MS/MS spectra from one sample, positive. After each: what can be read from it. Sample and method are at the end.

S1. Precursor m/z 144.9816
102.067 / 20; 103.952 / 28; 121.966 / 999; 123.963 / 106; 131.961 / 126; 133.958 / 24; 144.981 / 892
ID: Likely inorganic or metal-containing ion. Elutes at 13.6 min.

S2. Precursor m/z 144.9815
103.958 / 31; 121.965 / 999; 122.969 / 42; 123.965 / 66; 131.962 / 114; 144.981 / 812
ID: Likely inorganic or metal-containing ion. Elutes at 13.6 min.

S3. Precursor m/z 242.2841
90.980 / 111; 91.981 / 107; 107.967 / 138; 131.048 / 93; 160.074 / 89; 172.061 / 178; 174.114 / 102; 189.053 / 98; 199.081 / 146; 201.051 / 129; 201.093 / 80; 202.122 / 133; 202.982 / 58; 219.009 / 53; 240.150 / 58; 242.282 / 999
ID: Best ion formula, uncertain: C16H36N+. Some main peaks are unassigned, so the spectrum may be mixed. Elutes at 13.6 min.

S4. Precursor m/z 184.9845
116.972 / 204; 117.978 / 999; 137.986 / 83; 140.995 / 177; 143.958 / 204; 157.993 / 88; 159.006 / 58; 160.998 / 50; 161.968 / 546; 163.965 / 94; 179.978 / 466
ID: Likely inorganic or metal-containing ion. Elutes at 13.6 min.

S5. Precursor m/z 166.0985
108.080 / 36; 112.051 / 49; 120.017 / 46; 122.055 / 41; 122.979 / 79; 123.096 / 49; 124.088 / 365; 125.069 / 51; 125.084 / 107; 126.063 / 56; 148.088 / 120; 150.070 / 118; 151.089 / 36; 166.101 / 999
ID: Losses from the precursor: H2O to 148.088, C2H2O to 124.088. No confident formula. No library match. Elutes at 13.6 min.

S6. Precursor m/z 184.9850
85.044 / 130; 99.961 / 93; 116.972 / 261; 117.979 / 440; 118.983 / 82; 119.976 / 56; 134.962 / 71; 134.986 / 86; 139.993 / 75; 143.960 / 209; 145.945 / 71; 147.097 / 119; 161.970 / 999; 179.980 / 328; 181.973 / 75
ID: Likely inorganic or metal-containing ion. Elutes at 13.6 min.

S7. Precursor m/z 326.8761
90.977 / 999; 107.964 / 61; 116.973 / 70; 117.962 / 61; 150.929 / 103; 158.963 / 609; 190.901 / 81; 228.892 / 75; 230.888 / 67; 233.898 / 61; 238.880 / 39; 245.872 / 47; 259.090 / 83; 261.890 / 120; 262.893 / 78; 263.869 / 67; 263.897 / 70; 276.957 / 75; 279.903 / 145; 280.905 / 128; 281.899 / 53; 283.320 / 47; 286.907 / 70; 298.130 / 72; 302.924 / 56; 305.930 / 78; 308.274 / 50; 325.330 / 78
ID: Likely inorganic or metal-containing ion. This scan alone may not settle the call. Elutes at 13.7 min.

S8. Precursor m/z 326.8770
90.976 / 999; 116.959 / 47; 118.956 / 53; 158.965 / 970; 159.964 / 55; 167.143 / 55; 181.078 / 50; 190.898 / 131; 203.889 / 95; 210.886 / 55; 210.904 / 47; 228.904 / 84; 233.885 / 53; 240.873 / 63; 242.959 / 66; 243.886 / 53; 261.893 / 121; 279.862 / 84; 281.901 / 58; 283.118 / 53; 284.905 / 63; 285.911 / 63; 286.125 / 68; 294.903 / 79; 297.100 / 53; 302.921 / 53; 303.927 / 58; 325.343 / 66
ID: Likely inorganic or metal-containing ion. This scan alone may not settle the call. Elutes at 13.7 min.

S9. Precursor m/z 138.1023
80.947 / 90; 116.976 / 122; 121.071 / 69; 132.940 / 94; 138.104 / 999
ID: Best ion formula, uncertain: C7H12N3+. Elutes at 13.7 min.

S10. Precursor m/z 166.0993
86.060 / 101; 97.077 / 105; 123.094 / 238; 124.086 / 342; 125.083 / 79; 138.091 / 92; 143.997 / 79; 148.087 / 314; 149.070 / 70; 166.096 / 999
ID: Losses from the precursor: H2O to 148.087, HNCO to 123.094. By mass alone: 97.077 C5H9N2+. No confident formula. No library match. Elutes at 13.7 min.

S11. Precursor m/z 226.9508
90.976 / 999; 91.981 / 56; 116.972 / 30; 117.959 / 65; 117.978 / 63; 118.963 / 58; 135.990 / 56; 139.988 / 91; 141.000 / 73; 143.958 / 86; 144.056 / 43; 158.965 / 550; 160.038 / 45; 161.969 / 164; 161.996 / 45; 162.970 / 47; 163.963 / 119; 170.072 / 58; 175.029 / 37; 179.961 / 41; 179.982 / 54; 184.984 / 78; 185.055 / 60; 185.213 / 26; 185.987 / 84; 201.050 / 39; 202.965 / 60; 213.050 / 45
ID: Likely inorganic or metal-containing ion. Elutes at 13.8 min.

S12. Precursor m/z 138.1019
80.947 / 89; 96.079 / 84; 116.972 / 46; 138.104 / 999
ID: Best ion formula, uncertain: C7H12N3+. This scan alone may not settle the call. Elutes at 13.8 min.

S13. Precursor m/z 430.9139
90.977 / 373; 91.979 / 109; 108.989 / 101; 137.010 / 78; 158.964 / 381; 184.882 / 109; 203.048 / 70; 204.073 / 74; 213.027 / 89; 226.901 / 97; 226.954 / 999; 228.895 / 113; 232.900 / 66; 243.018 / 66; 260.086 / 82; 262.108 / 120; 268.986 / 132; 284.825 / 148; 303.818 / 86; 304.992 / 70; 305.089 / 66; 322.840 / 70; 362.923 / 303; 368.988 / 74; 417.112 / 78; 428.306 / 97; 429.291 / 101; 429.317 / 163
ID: Likely inorganic or metal-containing ion. This scan alone may not settle the call. Elutes at 13.8 min.

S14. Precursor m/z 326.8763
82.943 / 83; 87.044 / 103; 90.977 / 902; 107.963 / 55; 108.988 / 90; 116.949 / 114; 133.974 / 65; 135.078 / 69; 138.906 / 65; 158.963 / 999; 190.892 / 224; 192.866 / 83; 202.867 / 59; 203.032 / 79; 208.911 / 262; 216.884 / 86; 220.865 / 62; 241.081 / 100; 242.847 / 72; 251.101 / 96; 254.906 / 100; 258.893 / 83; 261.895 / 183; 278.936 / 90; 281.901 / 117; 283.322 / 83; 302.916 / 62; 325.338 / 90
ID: Probably not a sample metabolite as such: salt cluster ion, C2H4O4Cl2F3Na3K+. This scan alone may not settle the call. Elutes at 13.8 min.

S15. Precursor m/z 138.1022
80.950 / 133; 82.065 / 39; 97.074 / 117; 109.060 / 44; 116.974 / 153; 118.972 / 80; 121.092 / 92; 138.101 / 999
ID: Ion formula C7H12N3+; adduct and structure open. This scan alone may not settle the call. Elutes at 13.8 min.

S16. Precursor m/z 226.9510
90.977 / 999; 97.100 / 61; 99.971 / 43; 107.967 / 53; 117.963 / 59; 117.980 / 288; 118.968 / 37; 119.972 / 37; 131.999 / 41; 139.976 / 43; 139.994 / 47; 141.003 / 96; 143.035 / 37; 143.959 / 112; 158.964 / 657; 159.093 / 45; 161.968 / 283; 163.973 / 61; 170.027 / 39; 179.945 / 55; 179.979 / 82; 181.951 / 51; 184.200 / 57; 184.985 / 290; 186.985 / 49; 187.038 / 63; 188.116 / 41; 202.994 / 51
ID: Likely inorganic or metal-containing ion. Elutes at 13.8 min.

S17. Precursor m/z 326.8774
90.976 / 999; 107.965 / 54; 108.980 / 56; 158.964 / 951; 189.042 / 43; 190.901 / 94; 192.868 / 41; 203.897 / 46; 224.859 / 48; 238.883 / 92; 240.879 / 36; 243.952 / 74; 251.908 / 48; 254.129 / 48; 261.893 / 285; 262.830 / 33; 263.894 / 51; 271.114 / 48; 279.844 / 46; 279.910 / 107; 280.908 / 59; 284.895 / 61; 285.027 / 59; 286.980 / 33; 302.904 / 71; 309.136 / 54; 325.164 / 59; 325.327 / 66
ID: Probably not a sample metabolite as such: salt cluster ion, C2H4O4Cl2F3Na3K+. Elutes at 13.8 min.

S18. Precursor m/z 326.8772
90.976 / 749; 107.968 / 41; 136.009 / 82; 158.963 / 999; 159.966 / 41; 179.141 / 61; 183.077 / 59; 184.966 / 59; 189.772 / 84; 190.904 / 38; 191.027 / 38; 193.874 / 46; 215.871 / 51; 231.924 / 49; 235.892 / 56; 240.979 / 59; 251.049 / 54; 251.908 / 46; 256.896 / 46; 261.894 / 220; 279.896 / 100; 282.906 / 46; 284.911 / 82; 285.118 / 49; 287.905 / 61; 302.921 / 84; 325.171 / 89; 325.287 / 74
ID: Probably not a sample metabolite as such: salt cluster ion, C2H4O4Cl2F3Na3K+. This scan alone may not settle the call. Elutes at 13.8 min.

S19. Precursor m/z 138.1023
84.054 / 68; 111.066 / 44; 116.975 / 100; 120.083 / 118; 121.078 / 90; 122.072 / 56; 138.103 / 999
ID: Best ion formula, uncertain: C7H12N3+. This scan alone may not settle the call. Elutes at 13.8 min.

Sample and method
Organism: Citrus sinensis
Mass spectrometer: maXis 4G
Preparation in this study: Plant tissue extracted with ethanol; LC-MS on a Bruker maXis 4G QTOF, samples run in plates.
Strain: Parson Brown
Genotype: rootstock: Sour Orange
Hlb disease rating: 3
Health: Sick
Material: Roots
Project: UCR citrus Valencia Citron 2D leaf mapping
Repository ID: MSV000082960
